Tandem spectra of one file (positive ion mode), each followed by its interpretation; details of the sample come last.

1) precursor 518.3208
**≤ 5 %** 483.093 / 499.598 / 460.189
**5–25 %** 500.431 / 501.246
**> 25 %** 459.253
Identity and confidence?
Best ion formula, uncertain: C24H50NNaO7P+. Some main peaks are unassigned, so the spectrum may be mixed. It comes off at 447 s.

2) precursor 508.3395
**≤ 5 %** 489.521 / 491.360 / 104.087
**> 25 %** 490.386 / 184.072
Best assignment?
Best ion formula, uncertain: C25H51NO7P+. Some main peaks are unassigned, so the spectrum may be mixed. It comes off at 432 s.

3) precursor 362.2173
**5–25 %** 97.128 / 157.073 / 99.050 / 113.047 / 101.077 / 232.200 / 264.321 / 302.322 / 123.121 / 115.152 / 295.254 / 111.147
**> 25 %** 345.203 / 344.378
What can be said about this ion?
Composition C17H32NO7+; not identified further. This scan alone may not settle the call. It comes off at 428 s.

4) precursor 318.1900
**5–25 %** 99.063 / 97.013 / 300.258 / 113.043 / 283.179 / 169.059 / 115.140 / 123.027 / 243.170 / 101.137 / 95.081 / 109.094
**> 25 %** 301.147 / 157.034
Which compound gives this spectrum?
Composition C15H28NO6+; not identified further. This scan alone may not settle the call. Some main peaks are unassigned, so the spectrum may be mixed. It comes off at 428 s.

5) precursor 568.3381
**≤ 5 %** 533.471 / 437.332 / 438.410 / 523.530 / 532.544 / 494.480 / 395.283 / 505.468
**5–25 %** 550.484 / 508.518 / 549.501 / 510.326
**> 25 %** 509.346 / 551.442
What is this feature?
Composition C28H52NNaO7P+; not identified further. This scan alone may not settle the call. It comes off at 443 s.

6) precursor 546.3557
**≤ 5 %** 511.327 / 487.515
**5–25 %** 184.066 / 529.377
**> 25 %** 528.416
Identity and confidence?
Composition C28H53NO7P+; not identified further. This scan alone may not settle the call. Some main peaks are unassigned, so the spectrum may be mixed. It comes off at 446 s.

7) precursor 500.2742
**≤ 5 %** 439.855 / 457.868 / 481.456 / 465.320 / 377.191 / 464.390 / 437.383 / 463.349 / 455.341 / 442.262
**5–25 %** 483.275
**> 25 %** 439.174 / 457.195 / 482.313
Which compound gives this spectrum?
Composition C23H44NNaO7P+; not identified further. This scan alone may not settle the call. Some main peaks are unassigned, so the spectrum may be mixed. It comes off at 429 s.

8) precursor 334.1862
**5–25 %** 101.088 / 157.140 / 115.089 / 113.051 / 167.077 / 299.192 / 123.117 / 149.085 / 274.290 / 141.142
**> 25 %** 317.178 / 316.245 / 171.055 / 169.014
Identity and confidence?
Composition C15H28NO7+; not identified further. This scan alone may not settle the call. It comes off at 426 s.

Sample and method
Sample origin: Homo sapiens
Mass spectrometer: LTQ Velos ETD
Run details: clinical group: undiagnosed disease network participant (proband or relative); material: blood plasma; method: LC-MS/MS lipidomics positive mode
Data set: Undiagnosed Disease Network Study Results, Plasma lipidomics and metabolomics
